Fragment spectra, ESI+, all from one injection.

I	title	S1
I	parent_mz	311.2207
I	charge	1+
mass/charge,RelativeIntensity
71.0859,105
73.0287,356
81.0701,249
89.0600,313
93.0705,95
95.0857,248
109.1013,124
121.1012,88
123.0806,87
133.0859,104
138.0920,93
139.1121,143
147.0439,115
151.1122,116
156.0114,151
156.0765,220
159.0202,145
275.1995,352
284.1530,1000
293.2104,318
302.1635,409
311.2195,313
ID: Ion formula probably C18H31O4+. A better scan would help confirm this. Retention time: 3.3 min.
Peaks: 71.0859 C5H11+; 73.0287 C3H5O2+; 81.0701 C6H9+; 93.0705 C7H9+; 95.0857 C7H11+; 109.1013 C8H13+; 121.1012 C9H13+; 123.0806 C8H11O+; 139.1121 C9H15O+; 147.0439 C9H7O2+; 151.1122 C10H15O+; 275.1995 C18H27O2+; 293.2104 C18H29O3+; 311.2195 precursor

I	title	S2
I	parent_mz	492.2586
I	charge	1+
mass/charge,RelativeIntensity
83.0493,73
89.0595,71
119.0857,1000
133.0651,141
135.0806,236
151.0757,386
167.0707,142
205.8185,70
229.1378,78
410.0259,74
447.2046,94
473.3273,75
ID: Small ions: 119.0857 C9H11+, 89.0595 C4H9O2+. Ranked ion formulas (unconfirmed): C26H38NO8+ (77% of fragment height). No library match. Retention time: 3.3 min.

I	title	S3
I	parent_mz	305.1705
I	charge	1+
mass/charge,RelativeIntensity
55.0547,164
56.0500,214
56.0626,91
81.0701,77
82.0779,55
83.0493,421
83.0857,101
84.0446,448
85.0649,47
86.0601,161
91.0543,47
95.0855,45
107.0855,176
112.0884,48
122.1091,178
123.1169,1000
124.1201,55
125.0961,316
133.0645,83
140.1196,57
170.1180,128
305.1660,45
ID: Ranked ion formulas (unconfirmed): C13H25N2O6+ (97% of fragment height). The first would be C13H24N2O6 as [M+H]+. Under C13H25N2O6+: fragment formulas: 170.1180 C9H16NO2+, 133.0645 C9H9O+, 125.0961 C8H13O+, 123.1169 C9H15+, 107.0855 C8H11+, 95.0855 C7H11+, 91.0543 C7H7+, 86.0601 C4H8NO+, 85.0649 C5H9O+, 84.0446 C4H6NO+, 83.0857 C6H11+, 83.0493 C5H7O+, 81.0701 C6H9+, 56.0500 C3H6N+, 55.0547 C4H7+. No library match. Retention time: 3.4 min.

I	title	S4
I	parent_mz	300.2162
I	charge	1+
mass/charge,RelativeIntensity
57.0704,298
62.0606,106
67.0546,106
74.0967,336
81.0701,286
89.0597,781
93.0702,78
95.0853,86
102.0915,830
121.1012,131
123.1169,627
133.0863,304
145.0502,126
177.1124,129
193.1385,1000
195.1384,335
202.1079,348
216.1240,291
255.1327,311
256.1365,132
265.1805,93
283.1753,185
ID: Ion formula probably C16H30NO4+. A better scan would help confirm this. Retention time: 3.4 min.
Peaks: 57.0704 C4H9+; 62.0606 C2H8NO+; 67.0546 C5H7+; 74.0967 C4H12N+; 81.0701 C6H9+; 93.0702 C7H9+; 95.0853 C7H11+; 102.0915 C5H12NO+; 121.1012 C9H13+; 123.1169 C9H15+; 145.0502 C6H9O4+; 195.1384 C12H19O2+; 202.1079 C9H16NO4+; 216.1240 C10H18NO4+; 265.1805 C16H25O3+

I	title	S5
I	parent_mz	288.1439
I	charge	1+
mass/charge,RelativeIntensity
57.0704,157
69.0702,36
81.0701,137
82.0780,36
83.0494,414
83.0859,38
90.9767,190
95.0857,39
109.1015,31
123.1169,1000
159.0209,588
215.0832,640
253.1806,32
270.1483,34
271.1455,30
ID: Small ions: 123.1169 C9H15+, 81.0701 C6H9+, 57.0704 C4H9+. Formula: undetermined. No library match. Retention time: 3.4 min.

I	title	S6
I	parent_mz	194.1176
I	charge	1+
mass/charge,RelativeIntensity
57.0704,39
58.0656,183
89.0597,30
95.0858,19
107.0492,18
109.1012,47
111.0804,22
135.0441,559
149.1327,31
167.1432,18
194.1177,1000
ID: Likely formula C11H16NO2 ([M]+, ion C11H16NO2+). Retention time: 3.4 min.
Peaks: 57.0704 C4H9+; 58.0656 C3H8N+; 109.1012 C8H13+; 135.0441 C8H7O2+; 194.1177 precursor
Ranked candidates for C11H16NO2 [M]+: (4-carboxyphenyl)methyl-trimethylazanium, C[N+](C)(C)Cc1ccc(C(=O)O)cc1, p=0.46; none of these, p=0.54

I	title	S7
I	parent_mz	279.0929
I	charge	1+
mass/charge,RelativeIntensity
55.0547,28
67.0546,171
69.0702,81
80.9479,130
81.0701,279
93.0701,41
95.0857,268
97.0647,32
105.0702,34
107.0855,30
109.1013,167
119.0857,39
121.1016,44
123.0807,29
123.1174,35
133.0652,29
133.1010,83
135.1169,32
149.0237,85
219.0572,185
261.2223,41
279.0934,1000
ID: The ion is C18H16OP+. Retention time: 3.4 min.

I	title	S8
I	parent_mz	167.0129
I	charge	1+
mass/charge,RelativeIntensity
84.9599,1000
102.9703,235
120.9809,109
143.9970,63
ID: Reads as inorganic or metal-containing ion. Retention time: 3.4 min.

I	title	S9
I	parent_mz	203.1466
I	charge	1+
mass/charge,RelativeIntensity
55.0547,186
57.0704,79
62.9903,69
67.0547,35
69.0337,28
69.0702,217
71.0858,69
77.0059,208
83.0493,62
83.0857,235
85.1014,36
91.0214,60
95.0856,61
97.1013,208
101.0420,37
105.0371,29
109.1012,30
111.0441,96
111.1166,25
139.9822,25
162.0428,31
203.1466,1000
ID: Likely formula C11H22OS ([M+H]+, ion C11H23OS+). Retention time: 3.4 min.
Peaks: 55.0547 C4H7+; 57.0704 C4H9+; 62.9903 CH3OS+; 67.0547 C5H7+; 69.0337 C4H5O+; 69.0702 C5H9+; 71.0858 C5H11+; 77.0059 C2H5OS+; 83.0493 C5H7O+; 83.0857 C6H11+; 85.1014 C6H13+; 91.0214 C3H7OS+; 95.0856 C7H11+; 97.1013 C7H13+; 101.0420 C5H9S+; 105.0371 C4H9OS+; 109.1012 C8H13+; 111.1166 C8H15+; 203.1466 precursor

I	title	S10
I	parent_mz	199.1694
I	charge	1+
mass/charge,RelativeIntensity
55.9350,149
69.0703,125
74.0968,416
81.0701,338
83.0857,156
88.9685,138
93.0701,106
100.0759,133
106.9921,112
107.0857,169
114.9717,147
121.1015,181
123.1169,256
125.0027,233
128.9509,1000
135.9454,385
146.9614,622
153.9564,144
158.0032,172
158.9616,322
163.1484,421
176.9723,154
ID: Likely formula C12H22O2 ([M+H]+, ion C12H23O2+). Some main peaks are unassigned, so the spectrum may be mixed. Retention time: 3.4 min.

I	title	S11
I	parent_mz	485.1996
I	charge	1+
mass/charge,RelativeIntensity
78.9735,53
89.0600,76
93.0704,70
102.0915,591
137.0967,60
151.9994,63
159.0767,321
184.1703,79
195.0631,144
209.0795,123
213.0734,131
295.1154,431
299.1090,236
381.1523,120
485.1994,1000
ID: Likely formula C21H34O11 ([M+Na]+, ion C21H34NaO11+). A better scan would help confirm this. Retention time: 3.4 min.
Peaks: 89.0600 C4H9O2+; 93.0704 C7H9+; 137.0967 C9H13O+; 195.0631 C8H12NaO4+; 209.0795 C9H14NaO4+; 213.0734 C8H14NaO5+; 295.1154 C13H20NaO6+; 299.1090 C12H20NaO7+; 485.1994 precursor

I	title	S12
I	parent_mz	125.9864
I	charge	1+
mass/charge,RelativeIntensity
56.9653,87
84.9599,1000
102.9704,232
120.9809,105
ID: Probably not a sample metabolite as such: calcium adduct ion, CaC3H4NO2+. Retention time: 3.4 min.

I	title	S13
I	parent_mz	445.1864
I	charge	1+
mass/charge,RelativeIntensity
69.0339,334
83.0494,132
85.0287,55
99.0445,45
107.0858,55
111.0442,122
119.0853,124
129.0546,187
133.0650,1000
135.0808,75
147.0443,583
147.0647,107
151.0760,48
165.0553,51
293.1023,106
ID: Ranked ion formulas (unconfirmed): C24H29O8+ (98% of fragment height). Under C24H29O8+: fragments: 293.1023 C15H17O6+, 165.0553 C9H9O3+, 151.0760 C9H11O2+, 147.0647 C6H11O4+, 147.0443 C9H7O2+, 135.0808 C9H11O+, 133.0650 C9H9O+, 129.0546 C6H9O3+, 119.0853 C9H11+, 111.0442 C6H7O2+, 107.0858 C8H11+, 99.0445 C5H7O2+, 85.0287 C4H5O2+, 83.0494 C5H7O+, 69.0339 C4H5O+. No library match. Retention time: 3.4 min.

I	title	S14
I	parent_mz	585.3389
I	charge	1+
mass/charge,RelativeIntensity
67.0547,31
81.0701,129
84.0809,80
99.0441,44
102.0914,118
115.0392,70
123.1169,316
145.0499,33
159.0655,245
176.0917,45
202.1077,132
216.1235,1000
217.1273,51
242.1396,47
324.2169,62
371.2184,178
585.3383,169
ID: Ion formula probably C29H49N2O10+. Retention time: 3.5 min.
Peaks: 81.0701 C6H9+; 84.0809 C5H10N+; 99.0441 C5H7O2+; 102.0914 C5H12NO+; 115.0392 C5H7O3+; 123.1169 C9H15+; 159.0655 C7H11O4+; 176.0917 C7H14NO4+; 202.1077 C9H16NO4+; 216.1235 C10H18NO4+; 242.1396 C12H20NO4+; 324.2169 C18H30NO4+; 371.2184 C18H31N2O6+; 585.3383 precursor

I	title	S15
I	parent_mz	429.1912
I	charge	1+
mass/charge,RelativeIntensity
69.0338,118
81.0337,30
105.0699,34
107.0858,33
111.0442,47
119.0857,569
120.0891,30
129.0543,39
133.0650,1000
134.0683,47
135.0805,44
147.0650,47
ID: Ion formula probably C24H29O7+. Retention time: 3.5 min.
Peaks: 69.0338 C4H5O+; 111.0442 C6H7O2+; 119.0857 C9H11+; 133.0650 C9H9O+; 135.0805 C9H11O+; 147.0650 C6H11O4+

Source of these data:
Source given for the study: environmental samples
MS platform: Q Exactive
Study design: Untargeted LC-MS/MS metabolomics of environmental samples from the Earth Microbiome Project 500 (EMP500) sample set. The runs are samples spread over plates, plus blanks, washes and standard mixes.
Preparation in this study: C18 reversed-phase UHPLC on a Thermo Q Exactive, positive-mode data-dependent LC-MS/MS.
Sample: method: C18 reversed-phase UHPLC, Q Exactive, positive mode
Project: EMP 500 Metabolomics
Keywords: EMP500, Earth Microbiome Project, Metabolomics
